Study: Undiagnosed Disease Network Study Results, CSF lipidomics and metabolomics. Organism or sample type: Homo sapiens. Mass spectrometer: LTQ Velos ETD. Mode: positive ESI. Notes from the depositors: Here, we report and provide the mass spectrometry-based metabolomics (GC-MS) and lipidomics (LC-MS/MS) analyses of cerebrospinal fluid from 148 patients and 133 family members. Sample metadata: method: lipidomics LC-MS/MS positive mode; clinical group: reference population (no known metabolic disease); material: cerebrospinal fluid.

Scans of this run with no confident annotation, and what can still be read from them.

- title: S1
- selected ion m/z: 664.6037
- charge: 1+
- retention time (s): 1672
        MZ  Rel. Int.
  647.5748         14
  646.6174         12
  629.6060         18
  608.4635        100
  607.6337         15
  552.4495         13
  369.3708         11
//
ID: Ion formula probably C45H78NO2+. A better scan would help confirm this. Some main peaks are unassigned, so the spectrum may be mixed.

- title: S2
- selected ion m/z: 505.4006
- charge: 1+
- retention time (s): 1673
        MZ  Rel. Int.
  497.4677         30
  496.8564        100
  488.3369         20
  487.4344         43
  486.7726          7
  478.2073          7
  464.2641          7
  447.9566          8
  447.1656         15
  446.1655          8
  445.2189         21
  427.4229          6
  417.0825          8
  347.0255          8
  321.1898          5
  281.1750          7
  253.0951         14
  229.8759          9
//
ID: Ion formula probably C30H53N2O4+. A better scan would help confirm this. Some main peaks are unassigned, so the spectrum may be mixed.

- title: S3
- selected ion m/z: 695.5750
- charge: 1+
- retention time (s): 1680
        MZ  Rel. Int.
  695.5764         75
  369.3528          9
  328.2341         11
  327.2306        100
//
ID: Likely the lipid CE 20:4 (C47H76O2, [M+Na]+).

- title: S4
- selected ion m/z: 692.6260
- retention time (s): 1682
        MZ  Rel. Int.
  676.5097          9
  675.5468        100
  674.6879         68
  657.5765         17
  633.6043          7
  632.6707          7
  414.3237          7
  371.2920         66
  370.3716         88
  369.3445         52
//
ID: Ion formula probably C43H82NO5+. A better scan would help confirm this.

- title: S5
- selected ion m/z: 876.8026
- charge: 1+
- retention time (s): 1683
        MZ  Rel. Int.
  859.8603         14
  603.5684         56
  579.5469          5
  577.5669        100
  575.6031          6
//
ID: The ion is C55H106NO6+. A better scan would help confirm this.

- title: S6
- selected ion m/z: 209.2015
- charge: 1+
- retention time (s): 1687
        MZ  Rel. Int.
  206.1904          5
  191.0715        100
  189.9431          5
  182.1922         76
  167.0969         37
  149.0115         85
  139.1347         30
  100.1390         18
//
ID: The ion is C13H25N2+. A better scan would help confirm this.

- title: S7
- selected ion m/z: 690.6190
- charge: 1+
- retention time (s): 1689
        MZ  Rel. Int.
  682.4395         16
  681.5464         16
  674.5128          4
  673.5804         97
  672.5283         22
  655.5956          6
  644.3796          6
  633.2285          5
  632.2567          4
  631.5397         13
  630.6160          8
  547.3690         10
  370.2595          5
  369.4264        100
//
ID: Ion formula probably C47H80NO2+. A better scan would help confirm this.

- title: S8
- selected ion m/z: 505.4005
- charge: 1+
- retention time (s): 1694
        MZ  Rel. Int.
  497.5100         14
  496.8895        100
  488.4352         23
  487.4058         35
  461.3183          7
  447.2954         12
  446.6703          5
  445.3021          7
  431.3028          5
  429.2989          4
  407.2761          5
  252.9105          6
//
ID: Ion formula probably C30H53N2O4+. A better scan would help confirm this. Some main peaks are unassigned, so the spectrum may be mixed.

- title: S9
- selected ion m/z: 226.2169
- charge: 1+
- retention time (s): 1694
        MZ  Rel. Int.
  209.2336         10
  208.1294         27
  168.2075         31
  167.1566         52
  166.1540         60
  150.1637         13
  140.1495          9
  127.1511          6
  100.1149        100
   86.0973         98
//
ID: Ion formula probably C14H28NO+. A better scan would help confirm this. Some main peaks are unassigned, so the spectrum may be mixed.

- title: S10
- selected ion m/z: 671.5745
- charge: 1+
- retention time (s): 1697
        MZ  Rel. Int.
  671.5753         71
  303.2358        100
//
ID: The ion is C45H76NaO2+. A better scan would help confirm this. Some main peaks are unassigned, so the spectrum may be mixed.

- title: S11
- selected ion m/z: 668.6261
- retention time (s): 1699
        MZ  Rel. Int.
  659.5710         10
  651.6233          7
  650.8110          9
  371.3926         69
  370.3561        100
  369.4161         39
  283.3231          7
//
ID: Ion formula probably C41H82NO5+. A better scan would help confirm this.

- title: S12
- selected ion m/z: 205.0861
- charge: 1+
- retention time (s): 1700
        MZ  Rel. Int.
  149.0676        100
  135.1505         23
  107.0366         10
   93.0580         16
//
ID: The ion is C12H13O3+. A better scan would help confirm this. Some main peaks are unassigned, so the spectrum may be mixed.

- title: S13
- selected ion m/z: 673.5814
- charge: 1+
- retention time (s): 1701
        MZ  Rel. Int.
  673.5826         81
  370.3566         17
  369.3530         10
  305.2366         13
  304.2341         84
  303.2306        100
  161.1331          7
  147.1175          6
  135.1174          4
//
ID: Tentatively the lipid CE 18:2 (C45H76O2, [M+Na]+). What was isolated is the M+2 isotope of that ion.

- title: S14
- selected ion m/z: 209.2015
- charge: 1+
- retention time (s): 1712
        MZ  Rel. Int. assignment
  209.2020        100 C13H25N2+ (precursor)
  182.1910          6 C12H24N+ (HCN lost)
  166.1595          1 C11H20N+ (C2H5N lost)
  153.1392          2 C9H17N2+ (C4H8 lost)
  152.1439          1 C10H18N+ (C3H7N lost)
  139.1235          4 C8H15N2+ (C5H10 lost)
  124.1125          1 C8H14N+ (C5H11N lost)
  100.1122         10  C6H14N+
//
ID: Likely formula C13H24N2 ([M+H]+, ion C13H25N2+).

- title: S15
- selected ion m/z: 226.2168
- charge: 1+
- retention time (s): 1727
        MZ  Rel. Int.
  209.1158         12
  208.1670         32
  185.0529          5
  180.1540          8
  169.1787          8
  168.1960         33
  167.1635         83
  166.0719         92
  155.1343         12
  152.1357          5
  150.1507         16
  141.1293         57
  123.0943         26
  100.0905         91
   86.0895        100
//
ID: Ion formula probably C14H28NO+. A better scan would help confirm this. Some main peaks are unassigned, so the spectrum may be mixed.

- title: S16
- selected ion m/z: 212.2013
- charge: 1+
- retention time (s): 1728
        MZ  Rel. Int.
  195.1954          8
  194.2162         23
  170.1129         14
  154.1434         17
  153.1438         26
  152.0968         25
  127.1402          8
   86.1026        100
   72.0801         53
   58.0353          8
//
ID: Ion formula probably C13H26NO+. A better scan would help confirm this. Some main peaks are unassigned, so the spectrum may be mixed.

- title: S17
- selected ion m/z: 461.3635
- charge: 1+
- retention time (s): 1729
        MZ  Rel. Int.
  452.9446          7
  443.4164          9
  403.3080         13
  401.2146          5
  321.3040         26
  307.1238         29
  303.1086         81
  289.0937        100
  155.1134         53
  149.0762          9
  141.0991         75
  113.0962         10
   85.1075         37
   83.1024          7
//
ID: Ion formula probably C29H49O4+. Another ion of the same compound would help confirm this. Some main peaks are unassigned, so the spectrum may be mixed.

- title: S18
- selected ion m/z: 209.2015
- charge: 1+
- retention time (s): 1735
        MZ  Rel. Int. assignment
  209.2020        100 C13H25N2+ (precursor)
  182.1910          7 C12H24N+ (HCN lost)
  166.1596          1 C11H20N+ (C2H5N lost)
  153.1391          2 C9H17N2+ (C4H8 lost)
  152.1440          1 C10H18N+ (C3H7N lost)
  149.0237          1
  139.1235          4 C8H15N2+ (C5H10 lost)
  124.1125          1 C8H14N+ (C5H11N lost)
  100.1122         11  C6H14N+
//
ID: Likely formula C13H24N2 ([M+H]+, ion C13H25N2+).

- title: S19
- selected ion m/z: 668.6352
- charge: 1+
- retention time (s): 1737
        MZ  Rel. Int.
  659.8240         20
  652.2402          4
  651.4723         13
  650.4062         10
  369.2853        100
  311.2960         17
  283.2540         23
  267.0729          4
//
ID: Ion formula probably C45H82NO2+. A better scan would help confirm this. Some main peaks are unassigned, so the spectrum may be mixed.

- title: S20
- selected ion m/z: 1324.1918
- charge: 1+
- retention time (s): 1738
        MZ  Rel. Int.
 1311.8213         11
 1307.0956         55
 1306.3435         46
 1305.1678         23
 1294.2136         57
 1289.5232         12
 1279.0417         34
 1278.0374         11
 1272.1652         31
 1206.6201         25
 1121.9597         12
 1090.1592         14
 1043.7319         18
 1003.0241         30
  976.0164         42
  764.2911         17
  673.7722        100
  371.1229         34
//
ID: The ion is C90H156NaO4+. Another ion of the same compound would help confirm this.

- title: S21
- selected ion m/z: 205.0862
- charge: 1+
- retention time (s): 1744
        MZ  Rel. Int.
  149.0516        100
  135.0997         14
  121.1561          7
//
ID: Likely siloxane background ion. A better scan would help confirm this.

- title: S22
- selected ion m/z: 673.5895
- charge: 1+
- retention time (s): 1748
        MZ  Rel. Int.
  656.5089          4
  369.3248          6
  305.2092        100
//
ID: The ion is C45H78NaO2+. A better scan would help confirm this. Some main peaks are unassigned, so the spectrum may be mixed.

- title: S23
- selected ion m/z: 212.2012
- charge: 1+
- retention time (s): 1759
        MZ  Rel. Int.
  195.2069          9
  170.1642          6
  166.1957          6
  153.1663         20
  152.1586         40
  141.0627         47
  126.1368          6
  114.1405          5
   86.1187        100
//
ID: Ion formula probably C13H26NO+. A better scan would help confirm this. Some main peaks are unassigned, so the spectrum may be mixed.

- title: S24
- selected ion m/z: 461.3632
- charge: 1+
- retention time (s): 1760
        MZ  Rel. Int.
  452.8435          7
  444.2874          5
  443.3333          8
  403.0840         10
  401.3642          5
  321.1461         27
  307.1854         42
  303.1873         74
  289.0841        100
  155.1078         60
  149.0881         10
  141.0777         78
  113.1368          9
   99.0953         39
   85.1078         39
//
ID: Ion formula probably C29H49O4+. Another ion of the same compound would help confirm this. Some main peaks are unassigned, so the spectrum may be mixed.

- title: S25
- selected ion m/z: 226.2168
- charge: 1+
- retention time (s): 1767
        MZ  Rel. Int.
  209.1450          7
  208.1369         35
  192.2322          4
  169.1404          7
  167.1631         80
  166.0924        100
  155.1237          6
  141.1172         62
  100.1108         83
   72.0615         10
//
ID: Ion formula probably C14H28NO+. A better scan would help confirm this. Some main peaks are unassigned, so the spectrum may be mixed.
